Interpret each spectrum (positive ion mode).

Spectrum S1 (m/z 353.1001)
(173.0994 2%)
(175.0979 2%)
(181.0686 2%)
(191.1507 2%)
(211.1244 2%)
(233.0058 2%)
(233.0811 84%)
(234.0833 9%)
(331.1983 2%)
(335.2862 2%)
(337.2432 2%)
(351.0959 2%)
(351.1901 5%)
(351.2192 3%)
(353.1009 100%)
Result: C18H18NaO6+; most likely C18H18O6 as [M+Na]+. No structure assigned. This scan alone may not settle the call. Eluted at 5.6 min.
Structure candidates for C18H18O6 [M+Na]+, most likely first: O=C(OCCOCCOC(=O)c1ccccc1O)c1ccccc1 (in silico) 14%; something else 86%

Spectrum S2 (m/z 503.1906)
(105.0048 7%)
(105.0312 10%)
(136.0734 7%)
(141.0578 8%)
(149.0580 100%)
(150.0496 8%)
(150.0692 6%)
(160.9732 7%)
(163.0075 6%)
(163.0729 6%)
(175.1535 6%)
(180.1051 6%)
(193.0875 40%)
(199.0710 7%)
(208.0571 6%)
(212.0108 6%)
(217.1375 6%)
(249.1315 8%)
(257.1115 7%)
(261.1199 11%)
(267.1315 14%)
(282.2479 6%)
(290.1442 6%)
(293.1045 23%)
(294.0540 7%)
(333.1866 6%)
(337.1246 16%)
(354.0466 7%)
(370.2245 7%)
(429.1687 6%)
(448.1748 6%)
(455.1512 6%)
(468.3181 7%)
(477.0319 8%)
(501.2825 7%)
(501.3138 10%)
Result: C26H31O10+; most likely C26H30O10 as [M+H]+. No structure assigned. This scan alone may not settle the call. Eluted at 5.6 min.
Structure candidates for C26H30O10 [M+H]+, most likely first: O=C(CCC(=O)OCCOCCOC(=O)c1ccccc1)OCCOCCOC(=O)c1ccccc1 (in silico) 20%; something else 80%
Assigned peaks: 149.0580: C9H9O2+; 160.9732: C4HO7+; 193.0875: C11H13O3+; 249.1315: C11H21O6+; 293.1045: C15H17O6+; 333.1866: C23H25O2+

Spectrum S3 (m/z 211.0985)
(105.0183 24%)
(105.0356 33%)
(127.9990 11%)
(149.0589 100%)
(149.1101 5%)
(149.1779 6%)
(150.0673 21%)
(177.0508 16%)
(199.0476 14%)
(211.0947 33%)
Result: Likely 2-(2-Hydroxyethoxy)ethyl benzoate, O=C(OCCOCCO)c1ccccc1 (C11H14O4, [M+H]+). This scan alone may not settle the call. Eluted at 5.6 min.
Structure candidates for C11H14O4 [M+H]+, most likely first: 2-(2-Hydroxyethoxy)ethyl benzoate, O=C(OCCOCCO)c1ccccc1 75%; something else 25%
Assigned peaks: 105.0183: C3H5O4+; 149.0589: C9H9O2+ (loss of C2H6O2); 211.0947: C11H15O4+ (precursor)

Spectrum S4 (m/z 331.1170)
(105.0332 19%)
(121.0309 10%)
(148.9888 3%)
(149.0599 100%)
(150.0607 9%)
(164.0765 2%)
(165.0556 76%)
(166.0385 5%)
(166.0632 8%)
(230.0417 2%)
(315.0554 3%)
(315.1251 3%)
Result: C18H19O6+; most likely C18H18O6 as [M+H]+. No structure assigned. This scan alone may not settle the call. Eluted at 5.6 min.
Structure candidates for C18H18O6 [M+H]+, most likely first: O=C(OCCOCCOC(=O)c1ccc(O)cc1)c1ccccc1 (in silico) 7%; O=C(OCCOCCOC(=O)c1ccccc1O)c1ccccc1 (in silico) 4%; something else 89%
Assigned peaks: 105.0332: C7H5O+; 149.0599: C9H9O2+; 165.0556: C9H9O3+

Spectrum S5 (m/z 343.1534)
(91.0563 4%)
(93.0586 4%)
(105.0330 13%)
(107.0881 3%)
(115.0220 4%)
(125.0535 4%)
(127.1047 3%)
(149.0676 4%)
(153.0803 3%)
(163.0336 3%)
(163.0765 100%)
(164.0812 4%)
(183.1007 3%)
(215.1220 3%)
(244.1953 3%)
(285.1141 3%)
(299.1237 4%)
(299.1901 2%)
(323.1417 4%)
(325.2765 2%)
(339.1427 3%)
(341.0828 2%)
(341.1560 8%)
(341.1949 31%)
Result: [M+H]+ of C20H22O5; best candidate, uncertain: Di(propylene glycol) dibenzoate, CC(COCC(C)OC(=O)c1ccccc1)OC(=O)c1ccccc1. Eluted at 5.3 min.
Structure candidates for C20H22O5 [M+H]+, most likely first: Di(propylene glycol) dibenzoate, CC(COCC(C)OC(=O)c1ccccc1)OC(=O)c1ccccc1 60%; 2-(2-benzoyloxypropoxy)propyl benzoate, CC(COC(=O)c1ccccc1)OCC(C)OC(=O)c1ccccc1 5%; something else 35%
Assigned peaks: 105.0330: C7H5O+; 163.0765: C10H11O2+

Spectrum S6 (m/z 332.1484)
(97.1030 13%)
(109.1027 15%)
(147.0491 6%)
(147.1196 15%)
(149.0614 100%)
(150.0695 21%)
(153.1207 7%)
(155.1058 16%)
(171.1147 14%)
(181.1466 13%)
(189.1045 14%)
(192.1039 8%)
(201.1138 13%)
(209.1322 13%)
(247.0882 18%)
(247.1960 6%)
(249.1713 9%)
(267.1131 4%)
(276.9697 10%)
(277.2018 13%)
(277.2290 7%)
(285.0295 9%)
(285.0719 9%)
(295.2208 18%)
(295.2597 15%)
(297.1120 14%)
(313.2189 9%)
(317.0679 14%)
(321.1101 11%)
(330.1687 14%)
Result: The ion is C18H22NO5+. This scan alone may not settle the call. Eluted at 5.3 min.
Structure candidates for C18H18O5 [M+NH4]+, most likely first: Diethylene glycol dibenzoate, O=C(OCCOCCOC(=O)c1ccccc1)c1ccccc1 30%; something else 70%
Assigned peaks: 97.1030: C7H13+; 109.1027: C8H13+; 149.0614: C9H9O2+; 155.1058: C9H15O2+; 192.1039: C11H14NO2+; 201.1138: C10H17O4+; 209.1322: C16H17+; 297.1120: C18H17O4+ (loss of H2O + NH3)

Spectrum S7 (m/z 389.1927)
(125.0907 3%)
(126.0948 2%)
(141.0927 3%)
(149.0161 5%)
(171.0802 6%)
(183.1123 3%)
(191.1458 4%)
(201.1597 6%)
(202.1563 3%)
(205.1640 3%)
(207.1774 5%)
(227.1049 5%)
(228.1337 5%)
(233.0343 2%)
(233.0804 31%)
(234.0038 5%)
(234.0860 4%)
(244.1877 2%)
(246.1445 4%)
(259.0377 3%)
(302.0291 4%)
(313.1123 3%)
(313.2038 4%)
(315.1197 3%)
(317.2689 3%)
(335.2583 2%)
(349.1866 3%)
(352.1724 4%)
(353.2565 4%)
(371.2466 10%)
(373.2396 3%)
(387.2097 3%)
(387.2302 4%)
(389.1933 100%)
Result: Tentative composition C20H30NaO6+. Eluted at 5.5 min.
Assigned peaks: 141.0927: C8H13O2+; 171.0802: C12H11O+; 227.1049: C13H16NaO2+; 313.2038: C17H29O5+ (loss of C3HNaO); 315.1197: C16H20NaO5+ (loss of C4H10O); 389.1933: C20H30NaO6+ (precursor)

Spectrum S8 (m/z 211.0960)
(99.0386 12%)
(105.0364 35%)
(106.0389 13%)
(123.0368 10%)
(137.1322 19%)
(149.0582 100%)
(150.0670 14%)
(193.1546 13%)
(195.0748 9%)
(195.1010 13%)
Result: Likely 2-(2-Hydroxyethoxy)ethyl benzoate, O=C(OCCOCCO)c1ccccc1 (C11H14O4, [M+H]+). This scan alone may not settle the call. Eluted at 5.5 min.
Structure candidates for C11H14O4 [M+H]+, most likely first: 2-(2-Hydroxyethoxy)ethyl benzoate, O=C(OCCOCCO)c1ccccc1 71%; something else 29%
Assigned peaks: 149.0582: C9H9O2+ (loss of C2H6O2)

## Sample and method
Source given for the study: environmental samples
MS platform: maXis
Sample metadata: setting: semi-arid steppe facility; method: reverse phase C18, positive ESI, maXis II; treatment: cadaver decomposition; material: soil swab near human cadaver
Project: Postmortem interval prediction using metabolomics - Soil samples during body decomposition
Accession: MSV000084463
